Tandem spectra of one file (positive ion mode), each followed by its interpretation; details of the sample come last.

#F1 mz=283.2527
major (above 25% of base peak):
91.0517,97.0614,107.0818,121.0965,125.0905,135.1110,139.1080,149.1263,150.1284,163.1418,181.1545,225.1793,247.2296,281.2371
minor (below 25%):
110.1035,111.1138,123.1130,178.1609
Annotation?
Formula: undetermined. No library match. Elutes at 7.5 min.

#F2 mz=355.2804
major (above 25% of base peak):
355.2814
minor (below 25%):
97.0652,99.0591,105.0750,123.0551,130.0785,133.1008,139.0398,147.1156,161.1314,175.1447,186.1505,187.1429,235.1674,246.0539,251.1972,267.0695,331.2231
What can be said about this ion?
Best ion formula, uncertain: C21H39O4+. A better scan would help confirm this. Elutes at 8.4 min.

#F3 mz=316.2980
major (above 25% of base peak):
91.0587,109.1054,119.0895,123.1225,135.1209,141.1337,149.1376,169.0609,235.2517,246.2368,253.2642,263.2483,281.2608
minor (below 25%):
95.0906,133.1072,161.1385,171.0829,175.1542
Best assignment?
Neutral losses: H2O + NH3 to 281.2608. Formula: undetermined. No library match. Elutes at 8.3 min.

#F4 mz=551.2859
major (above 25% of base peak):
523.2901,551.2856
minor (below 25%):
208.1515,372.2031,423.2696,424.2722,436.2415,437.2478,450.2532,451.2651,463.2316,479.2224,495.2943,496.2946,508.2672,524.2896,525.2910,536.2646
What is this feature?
Neutral losses: CO to 523.2901. Formula: undetermined. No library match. Elutes at 8.3 min.

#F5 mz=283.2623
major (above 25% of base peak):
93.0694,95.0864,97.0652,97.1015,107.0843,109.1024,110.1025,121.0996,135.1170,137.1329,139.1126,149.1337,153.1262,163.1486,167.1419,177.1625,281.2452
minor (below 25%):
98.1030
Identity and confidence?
Small ions: 139.1126 C9H15O+, 137.1329 C10H17+, 97.1015 C7H13+, 97.0652 C6H9O+, 95.0864 C7H11+. Formula: undetermined. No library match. Elutes at 7.5 min.

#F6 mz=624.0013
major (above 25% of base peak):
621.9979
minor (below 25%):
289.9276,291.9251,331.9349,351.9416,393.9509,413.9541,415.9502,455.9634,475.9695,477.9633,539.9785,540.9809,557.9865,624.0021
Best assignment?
Likely inorganic or metal-containing ion. Estimated probability 0.80. Elutes at 7.4 min.

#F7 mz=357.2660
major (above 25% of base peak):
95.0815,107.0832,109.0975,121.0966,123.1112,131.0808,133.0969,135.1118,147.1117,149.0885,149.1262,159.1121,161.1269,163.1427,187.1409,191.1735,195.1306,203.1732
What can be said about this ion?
Small ions: 147.1117 C6H15N2O2+, 135.1118 C5H15N2O2+, 131.0808 C5H11N2O2+, 121.0966 C4H13N2O2+. Formula: undetermined. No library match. Elutes at 7.5 min.

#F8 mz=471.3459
major (above 25% of base peak):
155.0100,471.3459 [C30H47O4+ (precursor)]
minor (below 25%):
98.9844,123.1164 [C9H15+],133.1013 [C10H13+],135.1163 [C10H15+],149.0967 [C10H13O+],161.1309 [C12H17+],175.1468 [C13H19+],177.1639 [C13H21+],189.1634 [C14H21+],217.1594 [C15H21O+],235.1675 [C15H23O2+],245.1887 [C17H25O+],317.2101 [C20H29O3+],318.2141,407.3274 [C29H43O+ (loss of CH2O2 + H2O)],453.3352 [C30H45O3+ (loss of H2O)]
What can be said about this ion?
Tentatively enoxolone, CC1(C(=O)O)CCC2(C)CCC3(C)C(=CC(=O)C4C5(C)CCC(O)C(C)(C)C5CCC43C)C2C1 (C30H46O4, [M+H]+). Likely class: Prenol lipids. Estimated probability 0.63. Elutes at 7.0 min.
Structure candidates for C30H46O4 [M+H]+, most likely first: enoxolone, CC1(C(=O)O)CCC2(C)CCC3(C)C(=CC(=O)C4C5(C)CCC(O)C(C)(C)C5CCC43C)C2C1 (63%); Obtusilin, CC1CCC2(C(=O)O)CCC3(C)C(=CC(=O)C4C5(C)CCC(O)C(C)(C)C5CCC43C)C2C1C (7%); CC1(OC=O)CCC2(C)CCC3(C)C(=CC(=O)C4C5(C)CCC(O)C(C)(C)C5CCC43C)C2C1 (5%); CC1(C)CCC2(C(=O)O)CCC3(C)C(=CC(=O)C4C5(C)CCC(O)C(C)(C)C5CCC43C)C2C1 (5%); something else (20%)

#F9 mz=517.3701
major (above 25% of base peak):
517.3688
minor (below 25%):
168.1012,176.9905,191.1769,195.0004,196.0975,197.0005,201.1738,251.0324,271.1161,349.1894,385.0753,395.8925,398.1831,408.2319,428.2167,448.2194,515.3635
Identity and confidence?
Best ion formula, uncertain: C26H54NaO8+. This ion alone may not settle the call. Elutes at 7.6 min.

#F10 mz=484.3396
major (above 25% of base peak):
313.2716 [C19H37O3+],321.2574 [C24H33+],339.2669 [C24H35O+],340.2707,448.3182 [C30H42NO2+ (loss of 2 H2O)]
minor (below 25%):
119.0846 [C9H11+],136.0397 [C7H6NO2+],175.1474 [C13H19+],185.1328 [C14H17+],187.1467 [C14H19+],189.1621 [C14H21+],192.1013 [C11H14NO2+],201.1616,215.1832,217.1573 [C15H21O+],229.1590 [C16H21O+],295.2405 [C22H31+],297.2583 [C22H33+]
Annotation?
Ion C30H46NO4+, likely [M+H]+ of C30H45NO4; structure open. Likely class: Steroids and steroid derivatives. Estimated probability 0.88. Elutes at 6.7 min.
Structure candidates for C30H45NO4 [M+H]+, most likely first: CC(CCC(=O)Nc1ccccc1O)C1CCC2C3CCC4CC(O)CCC4(C)C3CC(O)C12C (in silico) (17%); CC(CCC(=O)Nc1ccc(O)cc1)C1CCC2C3CCC4CC(O)CCC4(C)C3CC(O)C12C (in silico) (3%); something else (80%)

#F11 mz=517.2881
major (above 25% of base peak):
176.9920 [C3H7NaO5P+],251.0276 [C6H13NaO7P+],425.2391 [C21H39NaO5P+ (loss of C3H8O3)],517.2846 [C24H47NaO8P+ (precursor)]
minor (below 25%):
111.0462,139.0376 [C7H7O3+],149.0948 [C10H13O+],191.0599,192.0630,195.0042,205.0207,233.1865 [C14H26NaO+],261.2096,333.1425 [C13H27NaO6P+],414.2108,415.2182 [C19H37NaO6P+],501.3336,515.3142
Identity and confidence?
A weak lead: LPG O-18:2, C24H47O8P, [M+Na]+. This ion alone may not settle the call. Estimated probability 0.55. Elutes at 7.4 min.

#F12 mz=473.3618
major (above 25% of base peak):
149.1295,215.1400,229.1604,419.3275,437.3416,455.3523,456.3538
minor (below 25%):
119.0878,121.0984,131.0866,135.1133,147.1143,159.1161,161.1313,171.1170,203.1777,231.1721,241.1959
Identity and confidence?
Ion formula C30H49O4+; adduct and structure open. Elutes at 6.4 min.

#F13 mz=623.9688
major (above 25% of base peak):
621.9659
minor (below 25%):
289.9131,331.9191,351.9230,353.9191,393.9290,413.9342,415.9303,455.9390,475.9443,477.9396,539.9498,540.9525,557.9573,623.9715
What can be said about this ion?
Likely inorganic or metal-containing ion. Estimated probability 0.80. Elutes at 7.4 min.

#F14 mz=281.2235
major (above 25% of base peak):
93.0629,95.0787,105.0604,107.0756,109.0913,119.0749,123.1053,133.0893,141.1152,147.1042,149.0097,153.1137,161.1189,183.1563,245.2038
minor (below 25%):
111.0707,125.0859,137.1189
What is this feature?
The ion at 141.1152 would be the monomer if this is a proton-bound dimer. Neutral losses: 2 H2O to 245.2038. Formula: undetermined. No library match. Elutes at 8.1 min.

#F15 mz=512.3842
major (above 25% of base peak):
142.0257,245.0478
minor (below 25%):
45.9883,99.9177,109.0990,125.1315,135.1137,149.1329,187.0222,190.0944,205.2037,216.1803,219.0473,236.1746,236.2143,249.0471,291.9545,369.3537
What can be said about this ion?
Best ion formula, uncertain: C29H55NO4P+. A better scan would help confirm this. Some main peaks are unassigned, so the spectrum may be mixed. Elutes at 8.9 min.

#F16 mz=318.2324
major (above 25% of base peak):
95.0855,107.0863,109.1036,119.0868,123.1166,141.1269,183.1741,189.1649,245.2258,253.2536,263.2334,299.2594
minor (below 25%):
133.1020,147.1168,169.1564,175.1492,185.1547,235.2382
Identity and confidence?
Small ions: 123.1166 C9H15+, 107.0863 C8H11+, 95.0855 C7H11+. Formula: undetermined. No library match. Elutes at 8.2 min.

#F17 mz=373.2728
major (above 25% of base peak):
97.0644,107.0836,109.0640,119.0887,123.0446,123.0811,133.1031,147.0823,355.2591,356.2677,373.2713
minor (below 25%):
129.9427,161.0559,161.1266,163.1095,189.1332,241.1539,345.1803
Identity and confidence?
Ion formula C24H37O3+; adduct and structure open. Some main peaks are unassigned, so the spectrum may be mixed. Elutes at 6.6 min.

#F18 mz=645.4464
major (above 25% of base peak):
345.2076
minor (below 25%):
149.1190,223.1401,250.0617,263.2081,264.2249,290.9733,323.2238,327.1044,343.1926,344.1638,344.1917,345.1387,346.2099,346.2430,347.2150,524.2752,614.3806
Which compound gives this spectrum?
Formula candidates: C37H61N2O7+ (score 0.08, explains 85%). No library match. Elutes at 7.8 min.

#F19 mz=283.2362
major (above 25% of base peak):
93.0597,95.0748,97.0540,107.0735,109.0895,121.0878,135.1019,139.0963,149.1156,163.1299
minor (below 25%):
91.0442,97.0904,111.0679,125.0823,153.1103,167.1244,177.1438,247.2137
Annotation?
Neutral losses: 2 H2O to 247.2137. Formula: undetermined. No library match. Elutes at 7.6 min.

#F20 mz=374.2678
major (above 25% of base peak):
123.0437 [C7H7O2+],163.0737,301.1800 [C19H25O3+ (loss of C4H11N)],374.2662 [C23H36NO3+ (precursor)]
minor (below 25%):
91.0594,103.0535 [C8H7+],124.0458,147.0823,147.1181,149.0595 [C9H9O2+],157.0637 [C11H9O+],164.1532,177.0907 [C11H13O2+],179.1422 [C12H19O+],238.1398,247.1685 [C16H23O2+],353.2126,355.9450
Identity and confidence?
Best ion formula, uncertain: C23H36NO3+. Estimated probability 0.80. Elutes at 6.4 min.

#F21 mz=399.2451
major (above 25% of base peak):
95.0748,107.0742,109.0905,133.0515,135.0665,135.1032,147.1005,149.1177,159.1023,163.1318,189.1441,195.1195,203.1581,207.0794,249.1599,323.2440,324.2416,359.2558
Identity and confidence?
Small ions: 163.1318 C8H19O3+, 149.1177 C7H17O3+. Formula: undetermined. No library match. Elutes at 7.4 min.

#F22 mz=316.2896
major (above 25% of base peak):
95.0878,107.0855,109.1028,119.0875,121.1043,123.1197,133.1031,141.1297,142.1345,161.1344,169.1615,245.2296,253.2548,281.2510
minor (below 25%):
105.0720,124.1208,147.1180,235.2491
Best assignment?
Neutral losses: H2O + NH3 to 281.2510. Small ions: 107.0855 C8H11+. Formula: undetermined. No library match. Elutes at 8.2 min.

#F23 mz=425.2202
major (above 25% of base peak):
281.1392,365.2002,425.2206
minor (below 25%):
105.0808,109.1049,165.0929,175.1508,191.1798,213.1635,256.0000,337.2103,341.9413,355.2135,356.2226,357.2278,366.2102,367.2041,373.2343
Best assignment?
Neutral losses: C2H4O2 to 365.2002. Formula: undetermined. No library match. Elutes at 8.4 min.

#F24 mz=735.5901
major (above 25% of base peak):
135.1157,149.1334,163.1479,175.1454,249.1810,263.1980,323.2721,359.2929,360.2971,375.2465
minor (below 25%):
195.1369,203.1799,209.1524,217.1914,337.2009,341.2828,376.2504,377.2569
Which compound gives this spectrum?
[M+H]+ of C48H78O5; a weak lead is CC(CCC(=O)OC1CCC2(C)C(CCC3C2CCC2(C)C(C(C)CCC(=O)O)CCC32)C1)C1CCC2C3CCC4CC(O)CCC4(C)C3CCC12C or something close to it. Elutes at 7.3 min.

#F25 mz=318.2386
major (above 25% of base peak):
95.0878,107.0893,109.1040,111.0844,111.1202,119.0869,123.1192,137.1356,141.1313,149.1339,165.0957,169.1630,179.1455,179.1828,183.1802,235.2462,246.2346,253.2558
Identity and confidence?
Formula: undetermined. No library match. Elutes at 8.2 min.

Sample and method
Species: Homo sapiens
MS platform: maXis
Preparation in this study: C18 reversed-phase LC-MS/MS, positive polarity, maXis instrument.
This injection: clinical group: inflammatory bowel disease; method: C18 LC-MS/MS, positive mode, maXis; material: stool
Study: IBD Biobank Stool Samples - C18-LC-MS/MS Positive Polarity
Tags: Human, IBD, Stool
